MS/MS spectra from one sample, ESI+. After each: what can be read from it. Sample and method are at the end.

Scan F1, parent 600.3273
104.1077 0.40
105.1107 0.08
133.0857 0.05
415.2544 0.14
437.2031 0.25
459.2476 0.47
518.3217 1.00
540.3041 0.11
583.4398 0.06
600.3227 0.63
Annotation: Losses from the precursor: C2H4O2 to 540.3041. By mass alone: 104.1077 C5H14NO+. Often a marker: 104.1077 (choline); isomers are possible. tR 1.6 min.

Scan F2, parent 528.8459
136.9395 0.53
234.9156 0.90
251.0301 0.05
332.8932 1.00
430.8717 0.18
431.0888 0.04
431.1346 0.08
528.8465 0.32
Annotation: Likely inorganic or metal-containing ion. tR 0.5 min.

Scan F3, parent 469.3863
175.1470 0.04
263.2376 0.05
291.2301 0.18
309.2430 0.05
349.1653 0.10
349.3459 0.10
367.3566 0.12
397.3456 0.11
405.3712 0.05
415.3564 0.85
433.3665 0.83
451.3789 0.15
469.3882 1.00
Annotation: Likely formula C28H52O5 ([M+H]+, ion C28H53O5+). tR 1.4 min.
Peak assignments: m/z 469.3882 C28H53O5+ (precursor); m/z 451.3789 C28H51O4+ loss of H2O; m/z 433.3665 C28H49O3+ loss of 2 H2O; m/z 415.3564 C28H47O2+ loss of 3 H2O; m/z 405.3712 C27H49O2+ loss of CH2O2 + H2O; m/z 397.3456 C28H45O+ loss of H8O4; m/z 367.3566 C24H47O2+ loss of C4H6O3; m/z 349.3459 C24H45O+ loss of C4H8O4; m/z 309.2430 C19H33O3+ loss of C9H20O2; m/z 263.2376 C18H31O+; m/z 175.1470 C13H19+

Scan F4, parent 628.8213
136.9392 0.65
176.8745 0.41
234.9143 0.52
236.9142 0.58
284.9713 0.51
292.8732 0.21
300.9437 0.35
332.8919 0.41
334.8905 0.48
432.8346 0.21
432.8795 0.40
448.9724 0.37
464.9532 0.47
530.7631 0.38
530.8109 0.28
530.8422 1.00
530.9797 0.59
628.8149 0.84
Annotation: Likely inorganic or metal-containing ion. tR 0.5 min.

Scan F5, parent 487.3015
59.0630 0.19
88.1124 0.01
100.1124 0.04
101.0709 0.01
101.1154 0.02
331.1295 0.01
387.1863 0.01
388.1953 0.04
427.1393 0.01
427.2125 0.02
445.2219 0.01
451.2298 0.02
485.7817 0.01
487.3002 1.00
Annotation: The ion is C24H43N2O8+. Another ion of the same compound would help confirm this. tR 0.8 min.

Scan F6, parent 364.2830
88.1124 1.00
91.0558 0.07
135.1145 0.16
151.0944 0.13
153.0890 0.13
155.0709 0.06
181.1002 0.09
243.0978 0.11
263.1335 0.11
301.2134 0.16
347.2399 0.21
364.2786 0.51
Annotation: By mass alone: 155.0709 C8H11O3+, 88.1124 C5H14N+. Tentative formulas, best first: C22H38NO3+, score 0.29. tR 0.9 min.

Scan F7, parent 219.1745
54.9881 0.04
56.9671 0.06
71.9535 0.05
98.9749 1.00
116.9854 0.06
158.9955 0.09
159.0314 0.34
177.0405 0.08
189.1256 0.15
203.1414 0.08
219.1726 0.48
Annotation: Best ion formula, uncertain: C15H23O+. This spectrum alone may not be enough to confirm it. Some main peaks are unassigned, so the spectrum may be mixed. tR 1.1 min.

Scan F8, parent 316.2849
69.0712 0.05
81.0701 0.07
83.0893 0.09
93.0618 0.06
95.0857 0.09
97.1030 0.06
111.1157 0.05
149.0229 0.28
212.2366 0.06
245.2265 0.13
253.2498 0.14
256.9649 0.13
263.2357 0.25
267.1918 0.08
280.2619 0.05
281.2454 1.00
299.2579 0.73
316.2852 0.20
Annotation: Losses from the precursor: NH3 to 299.2579. By mass alone: 111.1157 C8H15+, 95.0857 C7H11+, 81.0701 C6H9+. tR 1.1 min.

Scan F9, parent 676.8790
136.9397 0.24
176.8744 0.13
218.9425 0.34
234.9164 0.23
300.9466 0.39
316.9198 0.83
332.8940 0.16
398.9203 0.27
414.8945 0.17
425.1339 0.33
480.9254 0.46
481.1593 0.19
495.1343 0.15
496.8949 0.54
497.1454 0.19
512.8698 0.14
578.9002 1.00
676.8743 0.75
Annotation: Likely inorganic or metal-containing ion. tR 0.5 min.

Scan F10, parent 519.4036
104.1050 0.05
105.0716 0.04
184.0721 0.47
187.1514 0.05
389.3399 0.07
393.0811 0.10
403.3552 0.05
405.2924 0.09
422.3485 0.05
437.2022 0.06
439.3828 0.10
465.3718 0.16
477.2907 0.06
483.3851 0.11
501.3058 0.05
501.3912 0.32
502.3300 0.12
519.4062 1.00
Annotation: Losses from the precursor: H2O to 501.3912, 3 H2O to 465.3718. tR 1.2 min.

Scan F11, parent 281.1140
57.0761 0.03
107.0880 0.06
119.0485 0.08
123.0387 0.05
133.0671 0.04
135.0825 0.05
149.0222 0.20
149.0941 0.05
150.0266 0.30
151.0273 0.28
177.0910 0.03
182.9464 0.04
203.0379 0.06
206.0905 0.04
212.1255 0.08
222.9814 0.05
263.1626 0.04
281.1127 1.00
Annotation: Best ion formula, uncertain: C13H17N2O5+. This scan alone may not settle the call. tR 0.5 min.

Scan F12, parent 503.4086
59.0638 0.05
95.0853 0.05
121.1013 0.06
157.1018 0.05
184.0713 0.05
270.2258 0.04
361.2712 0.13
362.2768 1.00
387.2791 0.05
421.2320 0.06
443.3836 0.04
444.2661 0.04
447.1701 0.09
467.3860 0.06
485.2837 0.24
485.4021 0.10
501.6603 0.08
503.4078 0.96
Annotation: By mass alone: 121.1013 C9H13+, 95.0853 C7H11+. tR 1.3 min.

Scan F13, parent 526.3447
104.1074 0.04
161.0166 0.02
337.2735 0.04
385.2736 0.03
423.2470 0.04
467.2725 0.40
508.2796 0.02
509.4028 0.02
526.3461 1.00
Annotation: Losses from the precursor: C3H9N to 467.2725. By mass alone: 104.1074 C5H14NO+. tR 1.5 min.

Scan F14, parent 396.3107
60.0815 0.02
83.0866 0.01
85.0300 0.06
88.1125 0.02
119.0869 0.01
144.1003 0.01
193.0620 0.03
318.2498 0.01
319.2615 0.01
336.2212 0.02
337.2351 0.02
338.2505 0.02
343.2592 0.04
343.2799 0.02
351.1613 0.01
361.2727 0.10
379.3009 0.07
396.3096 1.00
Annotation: Best ion formula, uncertain: C23H42NO4+. tR 0.9 min.

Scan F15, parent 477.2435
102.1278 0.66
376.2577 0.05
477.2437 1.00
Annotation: By mass alone: 102.1278 C6H16N+. Tentative formulas, best first: C21H37N2O10+, score 0.08. tR 0.5 min.

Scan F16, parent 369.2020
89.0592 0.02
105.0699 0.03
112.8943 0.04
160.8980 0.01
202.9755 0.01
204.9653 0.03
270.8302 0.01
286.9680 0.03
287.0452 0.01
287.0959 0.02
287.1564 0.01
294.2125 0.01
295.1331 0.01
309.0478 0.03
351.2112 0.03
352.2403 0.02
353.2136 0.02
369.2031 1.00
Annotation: By mass alone: 105.0699 C8H9+, 89.0592 C4H9O2+. Often a marker: 89.0592 (polyethylene glycol unit); isomers are possible. tR 0.5 min.

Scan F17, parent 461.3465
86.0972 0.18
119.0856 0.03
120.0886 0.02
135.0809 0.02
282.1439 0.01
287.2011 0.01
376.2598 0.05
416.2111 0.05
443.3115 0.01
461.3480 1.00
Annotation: By mass alone: 135.0809 C9H11O+, 119.0856 C9H11+, 86.0972 C5H12N+. Often a marker: 86.0972 (leucine or isoleucine immonium); isomers are possible. tR 0.6 min.

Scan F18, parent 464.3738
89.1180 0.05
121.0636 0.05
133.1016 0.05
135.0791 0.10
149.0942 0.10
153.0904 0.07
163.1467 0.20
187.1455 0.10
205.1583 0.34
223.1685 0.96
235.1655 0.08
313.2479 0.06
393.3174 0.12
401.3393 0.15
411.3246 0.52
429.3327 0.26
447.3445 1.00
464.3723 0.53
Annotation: Likely formula C28H46O4 ([M+NH4]+, ion C28H50NO4+). tR 1.6 min.
Peak assignments: m/z 464.3723 C28H50NO4+ (precursor); m/z 447.3445 C28H47O4+ loss of NH3; m/z 411.3246 C28H43O2+ loss of 2 H2O + NH3; m/z 401.3393 C27H45O2+ loss of CH5NO2; m/z 223.1685 C14H23O2+; m/z 205.1583 C14H21O+; m/z 153.0904 C9H13O2+; m/z 133.1016 C10H13+; m/z 121.0636 C8H9O+

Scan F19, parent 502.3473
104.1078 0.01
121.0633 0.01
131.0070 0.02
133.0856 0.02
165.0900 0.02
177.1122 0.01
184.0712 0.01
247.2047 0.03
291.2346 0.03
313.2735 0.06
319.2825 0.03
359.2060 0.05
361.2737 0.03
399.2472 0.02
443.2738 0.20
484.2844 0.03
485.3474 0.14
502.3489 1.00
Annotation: Losses from the precursor: C3H9N to 443.2738. By mass alone: 104.1078 C5H14NO+. tR 1.5 min.

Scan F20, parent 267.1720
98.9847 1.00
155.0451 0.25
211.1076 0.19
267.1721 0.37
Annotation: Tentative formulas, best first: C12H28O4P+, score 0.17. tR 1.1 min.

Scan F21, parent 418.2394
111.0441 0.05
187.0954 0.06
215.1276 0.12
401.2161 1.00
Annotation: Tentative formulas, best first: C18H37NNaO8+, score 0.52. The first would be C18H37NO8 as [M+Na]+. Under C18H37NNaO8+: fragments: 401.2161 C18H34NaO8+, 215.1276 C11H19O4+, 187.0954 C9H15O4+, 111.0441 C6H7O2+. tR 0.6 min.

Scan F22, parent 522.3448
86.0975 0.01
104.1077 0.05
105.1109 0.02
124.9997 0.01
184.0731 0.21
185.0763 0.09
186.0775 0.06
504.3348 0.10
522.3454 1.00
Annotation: Best ion formula, uncertain: C26H51NO7P+. What was isolated is the M+2 isotope of that ion. tR 1.4 min.

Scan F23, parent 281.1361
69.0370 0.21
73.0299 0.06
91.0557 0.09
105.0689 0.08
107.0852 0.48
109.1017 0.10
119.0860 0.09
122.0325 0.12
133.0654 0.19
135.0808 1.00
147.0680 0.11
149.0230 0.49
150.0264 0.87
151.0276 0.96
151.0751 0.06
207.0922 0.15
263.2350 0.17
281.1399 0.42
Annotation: Best ion formula, uncertain: C15H21O5+. This scan alone may not settle the call. tR 0.8 min.

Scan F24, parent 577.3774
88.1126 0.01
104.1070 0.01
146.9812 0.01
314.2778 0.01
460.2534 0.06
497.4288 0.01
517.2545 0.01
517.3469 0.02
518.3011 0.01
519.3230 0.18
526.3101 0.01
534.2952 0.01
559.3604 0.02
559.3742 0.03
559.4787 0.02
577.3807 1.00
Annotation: By mass alone: 104.1070 C5H14NO+, 88.1126 C5H14N+. tR 1.6 min.

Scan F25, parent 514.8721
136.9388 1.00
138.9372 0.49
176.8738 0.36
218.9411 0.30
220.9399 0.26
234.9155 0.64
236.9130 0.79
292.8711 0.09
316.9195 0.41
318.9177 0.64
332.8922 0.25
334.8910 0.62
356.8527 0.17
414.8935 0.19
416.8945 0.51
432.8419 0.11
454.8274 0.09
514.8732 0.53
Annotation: Likely inorganic or metal-containing ion. tR 0.5 min.

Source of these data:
Organism: Homo sapiens
Preparation in this study: Serum lipid extraction.
Material: serum
Clinical group: benign multiple sclerosis
Method: LC-QTOF positive mode
Title: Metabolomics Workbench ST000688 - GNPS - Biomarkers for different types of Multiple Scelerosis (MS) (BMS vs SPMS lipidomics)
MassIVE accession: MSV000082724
